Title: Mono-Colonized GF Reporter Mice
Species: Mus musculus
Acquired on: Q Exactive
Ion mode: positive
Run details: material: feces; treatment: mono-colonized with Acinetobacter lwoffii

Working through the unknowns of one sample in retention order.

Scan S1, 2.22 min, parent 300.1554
52.9815 | 4; 61.0458 | 4; 70.0655 | 8 <C4H8N+>; 84.0809 | 7 <C5H10N+>; 86.0965 | 100 <C5H12N+>; 87.0999 | 7;
89.0597 | 21 <C4H9O2+>; 91.8896 | 4; 98.0186 | 5; 99.0553 | 17 <C4H7N2O+>; 111.0443 | 8 <C6H7O2+ (loss of C7H15N3O3)>; 119.0857 | 6 <C9H11+ (loss of C4H11N3O5)>;
123.0415 | 7; 127.0503 | 8 <C5H7N2O2+ (loss of C8H15NO3)>; 130.0653 | 6 <C9H8N+ (loss of C4H14N2O5)>; 132.1021 | 16 <C6H14NO2+ (loss of C7H8N2O3)>; 133.0860 | 14 <C6H13O3+ (loss of C7H9N3O2)>; 133.8454 | 5;
167.9316 | 4; 169.0473 | 5; 169.0611 | 32 <C7H9N2O3+ (loss of C6H13NO2)>; 181.0860 | 8 <C10H13O3+ (loss of C3H9N3O2)>; 230.8757 | 4; 241.0972 | 6;
283.1754 | 10
What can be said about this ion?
C13H22N3O5+; most likely C13H21N3O5 as [M+H]+. No structure assigned. Likely class: Carboxylic acids and derivatives. A better scan would help confirm this. (p = 0.77)

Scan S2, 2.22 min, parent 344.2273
70.0654 | 23; 72.0811 | 10; 74.0967 | 7; 84.0810 | 9; 86.0965 | 53; 89.0597 | 31 <C4H9O2+>;
91.8879 | 5; 91.8906 | 5; 116.0707 | 90; 117.0741 | 4; 118.0863 | 6; 133.0862 | 18 <C6H13O3+>;
155.1179 | 5; 177.1130 | 4 <C8H17O4+ (loss of C6H17NO4)>; 184.0971 | 6 <C9H14NO3+ (loss of C5H20O5)>; 187.1080 | 4; 201.1237 | 100; 229.1186 | 10;
327.2010 | 7 <C14H31O8+ (loss of NH3)>
Which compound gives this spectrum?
Ion formula probably C14H34NO8+. Likely class: Organooxygen compounds. (p = 0.89)

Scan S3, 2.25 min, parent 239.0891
73.0287 | 4 <C3H5O2+ (loss of C7H11NaO3)>; 89.0598 | 13 <C4H9O2+ (loss of C6H7NaO3)>; 90.0236 | 3; 91.8890 | 4; 95.0856 | 3 <C7H11+ (loss of C3H5NaO5)>; 101.0597 | 17 <C5H9O2+ (loss of C5H7NaO3)>;
107.0858 | 3 <C8H11+ (loss of C2H5NaO5)>; 108.1082 | 3; 109.0649 | 6 <C7H9O+ (loss of C3H7NaO4)>; 111.0442 | 11 <C6H7O2+ (loss of C4H9NaO3)>; 113.0597 | 3 <C6H9O2+ (loss of C4H7NaO3)>; 123.0807 | 5 <C8H11O+ (loss of C2H5NaO4)>;
133.0862 | 8 <C6H13O3+ (loss of C4H3NaO2)>; 134.0967 | 25; 135.0804 | 4 <C9H11O+ (loss of CH5NaO4)>; 135.1001 | 4; 139.0758 | 9 <C8H11O2+ (loss of C2H5NaO3)>; 153.0911 | 4 <C9H13O2+ (loss of CH3NaO3)>;
161.0957 | 4; 165.0903 | 4 <C10H13O2+ (loss of H3NaO3)>; 175.1231 | 4; 176.1069 | 5; 193.0840 | 20 <C9H14NaO3+ (loss of CH2O2)>; 195.1231 | 5;
196.8992 | 4; 197.1288 | 7; 221.1285 | 11; 239.0890 | 100 <C10H16NaO5+ precursor>
Best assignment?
Ion formula probably C10H16NaO5+. A better scan would help confirm this. (p = 0.73)

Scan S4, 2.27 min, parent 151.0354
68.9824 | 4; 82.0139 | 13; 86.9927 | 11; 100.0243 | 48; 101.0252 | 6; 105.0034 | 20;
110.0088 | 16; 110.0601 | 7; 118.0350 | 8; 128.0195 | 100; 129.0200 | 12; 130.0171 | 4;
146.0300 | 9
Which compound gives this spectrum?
Reads as magnesium adduct ion (MgC5H7N2O2+). (p = 0.79)

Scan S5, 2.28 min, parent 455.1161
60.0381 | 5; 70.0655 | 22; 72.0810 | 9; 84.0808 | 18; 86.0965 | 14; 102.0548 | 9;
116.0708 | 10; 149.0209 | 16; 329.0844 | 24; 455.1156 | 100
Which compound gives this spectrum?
Fragments with one fitting formula: 116.0708 C5H10NO2+, 102.0548 C4H8NO2+, 86.0965 C5H12N+, 84.0808 C5H10N+, 72.0810 C4H10N+, 70.0655 C4H8N+. Often a marker: 86.0965 (leucine or isoleucine immonium), 84.0808 (lysine or pipecolate immonium), 70.0655 (proline immonium); isomers are possible. Tentative formulas, best first: C16H27N2O9S2+, score 0.13. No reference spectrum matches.

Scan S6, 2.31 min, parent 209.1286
69.0702 | 17 <C5H9+ (loss of C6H8N2O2)>; 80.9481 | 4; 84.9598 | 5; 85.0285 | 5 <C4H5O2+ (loss of C7H12N2)>; 87.0442 | 4; 109.0650 | 12 <C7H9O+ (loss of C4H8N2O)>;
111.0442 | 8 <C6H7O2+ (loss of C5H10N2)>; 113.0710 | 31 <C5H9N2O+ (loss of C6H8O)>; 114.0551 | 7 <C5H8NO2+ (loss of C6H9N)>; 121.1016 | 4 <C9H13+ (loss of C2H4N2O2)>; 123.0807 | 11 <C8H11O+ (loss of C3H6N2O)>; 124.1122 | 21 <C8H14N+ (loss of C3H3NO2)>;
125.0713 | 5 <C6H9N2O+ (loss of C5H8O)>; 135.0807 | 7 <C9H11O+ (loss of C2H6N2O)>; 149.0599 | 6 <C9H9O2+ (loss of C2H8N2)>; 149.0963 | 7 <C10H13O+ (loss of CH4N2O)>; 151.0393 | 6; 151.0755 | 8 <C9H11O2+ (loss of C2H6N2)>;
153.0548 | 5; 153.1387 | 100 <C9H17N2+ (loss of C2O2)>; 154.1422 | 11; 165.0909 | 8 <C10H13O2+ (loss of CH4N2)>; 168.0769 | 8; 181.1337 | 72 <C10H17N2O+ (loss of CO)>;
182.1371 | 9; 191.1069 | 5; 192.1022 | 7 <C11H14NO2+ (loss of NH3)>; 209.1285 | 9 <C11H17N2O2+ precursor>
Best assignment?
Ion formula probably C11H17N2O2+. (p = 0.83)

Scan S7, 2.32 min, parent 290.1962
70.0654 | 5; 74.0967 | 5; 93.0699 | 7 <C7H9+ (loss of C7H19NO5)>; 95.0856 | 7 <C7H11+ (loss of C7H17NO5)>; 97.0649 | 24 <C6H9O+ (loss of C8H19NO4)>; 99.0440 | 8 <C5H7O2+ (loss of C9H21NO3)>;
101.0598 | 33 <C5H9O2+ (loss of C9H19NO3)>; 109.0649 | 25 <C7H9O+ (loss of C7H19NO4)>; 111.0442 | 13 <C6H7O2+ (loss of C8H21NO3)>; 111.0807 | 12 <C7H11O+ (loss of C7H17NO4)>; 115.0757 | 11 <C6H11O2+ (loss of C8H17NO3)>; 121.1014 | 13 <C9H13+ (loss of C5H15NO5)>;
123.0806 | 16 <C8H11O+ (loss of C6H17NO4)>; 127.0755 | 33 <C7H11O2+ (loss of C7H17NO3)>; 129.0548 | 7 <C6H9O3+ (loss of C8H19NO2)>; 139.0757 | 6 <C8H11O2+ (loss of C6H17NO3)>; 139.1121 | 15 <C9H15O+ (loss of C5H13NO4)>; 153.0911 | 7 <C9H13O2+ (loss of C5H15NO3)>;
157.1223 | 5 <C9H17O2+ (loss of C5H11NO3)>; 167.1066 | 13; 169.0860 | 100; 170.0894 | 8; 185.1174 | 15 <C10H17O3+ (loss of C4H11NO2)>; 193.1230 | 7 <C12H17O2+ (loss of C2H11NO3)>;
211.1330 | 9 <C12H19O3+ (loss of C2H9NO2)>; 227.1277 | 15 <C12H19O4+ (loss of C2H9NO)>; 273.1331 | 9; 290.1959 | 10 <C14H28NO5+ precursor>
Which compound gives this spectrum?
Ion formula probably C14H28NO5+. (p = 0.55)

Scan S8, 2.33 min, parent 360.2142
69.0702 | 3; 70.0290 | 4 <C3H4NO+>; 70.0654 | 7 <C4H8N+>; 72.0810 | 10 <C4H10N+>; 74.0967 | 14 <C4H12N+>; 84.0808 | 10 <C5H10N+>;
86.0965 | 100 <C5H12N+>; 87.0997 | 4; 91.8894 | 5; 109.0649 | 5 <C7H9O+>; 116.0706 | 3; 130.0865 | 3;
132.1022 | 7 <C6H14NO2+>; 169.0858 | 6 <C9H13O3+ (loss of C7H17N3O3)>; 193.8742 | 4; 196.1084 | 4; 201.1237 | 32 <C9H17N2O3+ (loss of C7H13NO3)>; 229.1183 | 16 <C10H17N2O4+ (loss of C6H13NO2)>;
247.1289 | 24 <C10H19N2O5+ (loss of C6H11NO)>; 314.0801 | 3; 344.0580 | 4
What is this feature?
[M+H]+ of C16H29N3O6; a weak lead is Leu-Asp-Ile, CCC(C)C(NC(=O)C(CC(=O)O)NC(=O)C(N)CC(C)C)C(=O)O or something close to it. (p = 0.51).
Possible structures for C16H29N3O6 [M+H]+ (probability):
- 0.11 Ile-Asp-Ile, CCC(C)C(N)C(=O)NC(CC(=O)O)C(=O)NC(C(=O)O)C(C)CC
- 0.08 Leu-Asp-Leu, CC(C)CC(N)C(=O)NC(CC(=O)O)C(=O)NC(CC(C)C)C(=O)O
- 0.07 Leu-Asp-Ile, CCC(C)C(NC(=O)C(CC(=O)O)NC(=O)C(N)CC(C)C)C(=O)O
- 0.06 Ile-Asp-Leu, CCC(C)C(N)C(=O)NC(CC(=O)O)C(=O)NC(CC(C)C)C(=O)O
- 0.68 other

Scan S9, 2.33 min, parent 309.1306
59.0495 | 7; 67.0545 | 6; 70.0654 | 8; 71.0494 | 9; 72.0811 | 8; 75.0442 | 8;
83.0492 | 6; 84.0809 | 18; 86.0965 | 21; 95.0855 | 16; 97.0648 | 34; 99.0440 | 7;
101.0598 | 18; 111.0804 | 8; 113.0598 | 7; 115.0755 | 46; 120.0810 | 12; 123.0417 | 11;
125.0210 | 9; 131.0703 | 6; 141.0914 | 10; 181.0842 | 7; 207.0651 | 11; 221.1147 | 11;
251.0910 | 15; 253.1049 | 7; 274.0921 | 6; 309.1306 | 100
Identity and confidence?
Fragments with one fitting formula: 141.0914 C8H13O2+, 120.0810 C8H10N+, 95.0855 C7H11+, 86.0965 C5H12N+, 84.0809 C5H10N+, 75.0442 C3H7O2+, 72.0811 C4H10N+, 71.0494 C4H7O+, 70.0654 C4H8N+, 67.0545 C5H7+, 59.0495 C3H7O+. Often a marker: 120.0810 (phenylalanine immonium), 86.0965 (leucine or isoleucine immonium), 84.0809 (lysine or pipecolate immonium); isomers are possible. Tentative formulas, best first: C12H25N2O3S2+, score 0.15. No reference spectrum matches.

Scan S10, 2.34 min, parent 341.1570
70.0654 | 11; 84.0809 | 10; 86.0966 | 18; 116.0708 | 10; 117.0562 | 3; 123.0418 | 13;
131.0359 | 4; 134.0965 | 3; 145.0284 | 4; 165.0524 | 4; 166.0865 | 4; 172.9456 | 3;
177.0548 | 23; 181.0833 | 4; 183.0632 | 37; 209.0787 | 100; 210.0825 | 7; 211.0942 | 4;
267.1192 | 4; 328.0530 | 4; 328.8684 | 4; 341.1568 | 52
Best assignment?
Fragments with one fitting formula: 116.0708 C5H10NO2+, 86.0966 C5H12N+, 84.0809 C5H10N+, 70.0654 C4H8N+. Often a marker: 86.0966 (leucine or isoleucine immonium); isomers are possible. No confident formula. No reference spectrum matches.

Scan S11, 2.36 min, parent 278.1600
55.0547 | 7 <C4H7+>; 57.0340 | 6 <C3H5O+>; 59.0496 | 5 <C3H7O+>; 69.0702 | 11 <C5H9+>; 79.0545 | 4; 86.0965 | 4;
95.0855 | 8 <C7H11+ (loss of C5H13NO6)>; 97.0649 | 100 <C6H9O+ (loss of C6H15NO5)>; 98.0681 | 7; 99.0442 | 5 <C5H7O2+ (loss of C7H17NO4)>; 101.0598 | 15 <C5H9O2+ (loss of C7H15NO4)>; 109.0650 | 5 <C7H9O+ (loss of C5H15NO5)>;
109.1013 | 5 <C8H13+ (loss of C4H11NO6)>; 115.0755 | 69 <C6H11O2+ (loss of C6H13NO4)>; 116.0789 | 5; 117.0547 | 6 <C5H9O3+ (loss of C7H15NO3)>; 120.0810 | 29; 123.0807 | 15 <C8H11O+ (loss of C4H13NO5)>;
125.0600 | 26 <C7H9O2+ (loss of C5H15NO4)>; 137.0965 | 7 <C9H13O+ (loss of C3H11NO5)>; 143.0705 | 10 <C7H11O3+ (loss of C5H13NO3)>; 155.1067 | 6 <C9H15O2+ (loss of C3H9NO4)>; 165.0911 | 6 <C10H13O2+ (loss of C2H11NO4)>; 169.0861 | 4;
181.1227 | 5 <C11H17O2+ (loss of CH7NO4)>; 183.1019 | 4 <C10H15O3+ (loss of C2H9NO3)>; 215.1278 | 8 <C11H19O4+ (loss of CH5NO2)>; 243.1227 | 3
Which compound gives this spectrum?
Ion formula C12H24NO6+; adduct and structure open. A better scan would help confirm this. (p = 0.97)

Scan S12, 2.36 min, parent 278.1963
55.0548 | 6 <C4H7+>; 57.0340 | 5 <C3H5O+>; 59.0496 | 4; 69.0702 | 9 <C5H9+>; 79.0544 | 5 <C6H7+ (loss of C7H21NO5)>; 83.0493 | 4;
95.0855 | 10 <C7H11+ (loss of C6H17NO5)>; 97.0648 | 100 <C6H9O+ (loss of C7H19NO4)>; 98.0682 | 7; 99.0441 | 6 <C5H7O2+ (loss of C8H21NO3)>; 101.0598 | 13 <C5H9O2+ (loss of C8H19NO3)>; 109.0649 | 5 <C7H9O+ (loss of C6H19NO4)>;
109.1014 | 6 <C8H13+ (loss of C5H15NO5)>; 111.0442 | 4; 115.0755 | 61 <C6H11O2+ (loss of C7H17NO3)>; 116.0789 | 5; 117.0547 | 8 <C5H9O3+ (loss of C8H19NO2)>; 120.0809 | 41;
123.0807 | 11 <C8H11O+ (loss of C5H17NO4)>; 125.0599 | 25 <C7H9O2+ (loss of C6H19NO3)>; 137.0964 | 9 <C9H13O+ (loss of C4H15NO4)>; 143.0704 | 7 <C7H11O3+ (loss of C6H17NO2)>; 155.1066 | 8; 165.0910 | 10 <C10H13O2+ (loss of C3H15NO3)>;
169.0861 | 4; 183.1020 | 7 <C10H15O3+ (loss of C3H13NO2)>; 215.1279 | 9 <C11H19O4+ (loss of C2H9NO)>; 243.1228 | 5
Which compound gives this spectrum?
Ion formula probably C13H28NO5+. (p = 0.82)

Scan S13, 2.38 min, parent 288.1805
59.0496 | 4; 86.0965 | 5; 90.9766 | 5; 95.0855 | 4; 97.0649 | 4 <C6H9O+ (loss of C8H17NO4)>; 101.0597 | 21 <C5H9O2+ (loss of C9H17NO3)>;
109.0649 | 17 <C7H9O+ (loss of C7H17NO4)>; 111.0441 | 10 <C6H7O2+ (loss of C8H19NO3)>; 121.1013 | 10 <C9H13+ (loss of C5H13NO5)>; 123.0805 | 9 <C8H11O+ (loss of C6H15NO4)>; 123.1170 | 5 <C9H15+ (loss of C5H11NO5)>; 125.0600 | 4;
127.0755 | 27 <C7H11O2+ (loss of C7H15NO3)>; 139.1121 | 14 <C9H15O+ (loss of C5H11NO4)>; 157.1222 | 5 <C9H17O2+ (loss of C5H9NO3)>; 167.1067 | 14 <C10H15O2+ (loss of C4H11NO3)>; 169.0860 | 100 <C9H13O3+ (loss of C5H13NO2)>; 170.0966 | 4;
185.1172 | 9 <C10H17O3+ (loss of C4H9NO2)>; 216.1020 | 8; 227.1277 | 22 <C12H19O4+ (loss of C2H7NO)>; 272.0917 | 4; 273.1336 | 3
Best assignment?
C14H26NO5+; most likely C14H22O5 as [M+NH4]+. No structure assigned. (p = 0.75)

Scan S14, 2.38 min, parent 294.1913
54.0796 | 9; 57.0340 | 22 <C3H5O+>; 59.0496 | 32 <C3H7O+>; 69.0701 | 11 <C5H9+>; 70.0655 | 15; 71.0494 | 16 <C4H7O+>;
84.0809 | 14; 86.0965 | 14; 90.9766 | 21; 97.0647 | 31 <C6H9O+ (loss of C7H19NO5)>; 99.0442 | 19 <C5H7O2+ (loss of C8H21NO4)>; 101.0598 | 82 <C5H9O2+ (loss of C8H19NO4)>;
102.0638 | 11; 111.0050 | 15; 111.0807 | 10 <C7H11O+ (loss of C6H17NO5)>; 113.0597 | 36 <C6H9O2+ (loss of C7H19NO4)>; 123.0805 | 38 <C8H11O+ (loss of C5H17NO5)>; 131.0705 | 13 <C6H11O3+ (loss of C7H17NO3)>;
146.0788 | 12; 153.0085 | 12; 185.0800 | 11; 201.9656 | 11; 207.0994 | 100; 208.1027 | 15;
233.1158 | 15; 249.1101 | 16; 286.2765 | 13
Identity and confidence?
C13H28NO6+; most likely C13H24O6 as [M+NH4]+. No structure assigned. A better scan would help confirm this. (p = 0.75)

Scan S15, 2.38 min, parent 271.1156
70.0654 | 8; 81.0701 | 6 <C6H9+ (loss of C5H11NaO6)>; 83.0105 | 8 <C2H4NaO2+ (loss of C9H16O4)>; 84.9597 | 7; 88.0203 | 5; 95.0491 | 9 <C6H7O+ (loss of C5H13NaO5)>;
97.0648 | 20 <C6H9O+ (loss of C5H11NaO5)>; 101.0598 | 13 <C5H9O2+ (loss of C6H11NaO4)>; 109.0650 | 10 <C7H9O+ (loss of C4H11NaO5)>; 111.0806 | 6 <C7H11O+ (loss of C4H9NaO5)>; 113.0598 | 20 <C6H9O2+ (loss of C5H11NaO4)>; 119.9956 | 6;
123.0419 | 36 <C5H8NaO2+ (loss of C6H12O4)>; 123.0805 | 14 <C8H11O+ (loss of C3H9NaO5)>; 125.0212 | 23 <C4H6NaO3+ (loss of C7H14O3)>; 134.8449 | 5; 135.0807 | 6 <C9H11O+ (loss of C2H9NaO5)>; 137.0577 | 12 <C6H10NaO2+ (loss of C5H10O4)>;
169.0859 | 14 <C9H13O3+ (loss of C2H7NaO3)>; 191.9267 | 5; 192.9112 | 6; 197.0788 | 100 <C8H14NaO4+ (loss of C3H6O2)>; 248.9002 | 7; 271.1153 | 50 <C11H20NaO6+ precursor>
What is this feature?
Ion formula probably C11H20NaO6+. (p = 0.65)

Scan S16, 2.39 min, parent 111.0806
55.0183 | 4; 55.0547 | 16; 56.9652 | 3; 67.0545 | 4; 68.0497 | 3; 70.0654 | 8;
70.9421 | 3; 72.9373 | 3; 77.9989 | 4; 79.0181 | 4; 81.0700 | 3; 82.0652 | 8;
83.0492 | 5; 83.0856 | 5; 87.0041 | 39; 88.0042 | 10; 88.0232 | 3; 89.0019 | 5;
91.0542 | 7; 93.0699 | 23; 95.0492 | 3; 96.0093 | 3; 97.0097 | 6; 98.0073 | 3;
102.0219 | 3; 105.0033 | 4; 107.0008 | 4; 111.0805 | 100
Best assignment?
Losses from the precursor: H2O to 93.0699, CO to 83.0856, C2H4 to 83.0492, C4H8 to 55.0183. Fragments with one fitting formula: 95.0492 C6H7O+, 93.0699 C7H9+, 83.0856 C6H11+, 82.0652 C5H8N+, 81.0700 C6H9+, 70.0654 C4H8N+, 68.0497 C4H6N+, 67.0545 C5H7+, 55.0547 C4H7+, 55.0183 C3H3O+. Often a marker: 70.0654 (proline immonium); isomers are possible. No confident formula. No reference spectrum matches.

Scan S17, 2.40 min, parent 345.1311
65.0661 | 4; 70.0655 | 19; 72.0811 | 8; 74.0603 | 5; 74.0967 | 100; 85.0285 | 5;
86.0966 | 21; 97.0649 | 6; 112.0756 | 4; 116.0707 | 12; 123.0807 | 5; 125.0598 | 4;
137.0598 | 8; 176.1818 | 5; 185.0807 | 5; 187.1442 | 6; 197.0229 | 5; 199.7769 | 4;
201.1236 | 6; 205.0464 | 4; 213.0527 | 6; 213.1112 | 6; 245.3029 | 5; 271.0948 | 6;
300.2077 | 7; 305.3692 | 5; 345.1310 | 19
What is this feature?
Fragments with one fitting formula: 116.0707 C5H10NO2+, 86.0966 C5H12N+, 85.0285 C4H5O2+, 74.0967 C4H12N+, 74.0603 C3H8NO+, 72.0811 C4H10N+, 70.0655 C4H8N+. Often a marker: 86.0966 (leucine or isoleucine immonium), 70.0655 (proline immonium); isomers are possible. No confident formula. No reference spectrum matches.

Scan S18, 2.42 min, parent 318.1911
69.0703 | 10 <C5H9+>; 70.0654 | 18; 74.0968 | 32; 84.0810 | 23; 86.0967 | 20; 93.0700 | 10 <C7H9+>;
95.0857 | 18 <C7H11+>; 97.0648 | 88 <C6H9O+>; 97.1014 | 16 <C7H13+>; 99.0443 | 22 <C5H7O2+>; 99.0807 | 15 <C6H11O+>; 101.0599 | 16 <C5H9O2+>;
109.0650 | 17 <C7H9O+>; 111.0444 | 10 <C6H7O2+>; 111.0808 | 18 <C7H11O+>; 113.0600 | 12 <C6H9O2+>; 115.0756 | 70 <C6H11O2+>; 119.0861 | 11 <C9H11+ (loss of C6H17NO6)>;
121.1015 | 11 <C9H13+ (loss of C6H15NO6)>; 123.0805 | 67 <C8H11O+ (loss of C7H17NO5)>; 125.0602 | 23 <C7H9O2+ (loss of C8H19NO4)>; 137.0968 | 17 <C9H13O+ (loss of C6H15NO5)>; 139.0760 | 28 <C8H11O2+ (loss of C7H17NO4)>; 176.1073 | 14;
179.1070 | 12; 183.1024 | 23 <C10H15O3+ (loss of C5H13NO3)>; 227.0916 | 10; 318.1913 | 100 <C15H28NO6+ precursor>
Identity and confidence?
Ion formula probably C15H28NO6+. (p = 0.89)

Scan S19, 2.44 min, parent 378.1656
70.0291 | 8 <C3H4NO+>; 70.0654 | 31 <C4H8N+>; 72.0810 | 10 <C4H10N+>; 74.0968 | 16 <C4H12N+>; 84.0340 | 5; 84.0809 | 17 <C5H10N+>;
86.0427 | 6; 86.0966 | 14 <C5H12N+>; 91.8905 | 6; 95.0857 | 6 <C7H11+>; 115.0756 | 15 <C6H11O2+>; 116.0707 | 100 <C5H10NO2+>;
120.0810 | 24 <C8H10N+>; 123.0805 | 8 <C8H11O+>; 127.0867 | 8 <C6H11N2O+>; 130.0654 | 10 <C9H8N+>; 131.0705 | 7 <C6H11O3+>; 133.1012 | 32 <C10H13+>;
134.1048 | 7; 136.0762 | 19 <C8H10NO+>; 169.0863 | 6 <C9H13O3+>; 175.1120 | 10 <C12H15O+>; 185.0923 | 7 <C8H13N2O3+ (loss of C10H11NO3)>; 193.1228 | 21 <C12H17O2+ (loss of C6H7N3O4)>;
235.1074 | 29 <C12H15N2O3+ (loss of C6H9NO3)>; 261.0866 | 7 <C13H13N2O4+ (loss of C5H11NO2)>; 268.7831 | 7; 310.0934 | 5
What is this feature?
[M+H]+ of C18H23N3O6; a weak lead is Asp-Phe-Pro, NC(CC(=O)O)C(=O)NC(Cc1ccccc1)C(=O)N1CCCC1C(=O)O or something close to it. (p = 0.51).
Possible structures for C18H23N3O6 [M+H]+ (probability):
- 0.43 Asp-Phe-Pro, NC(CC(=O)O)C(=O)NC(Cc1ccccc1)C(=O)N1CCCC1C(=O)O
- 0.57 other
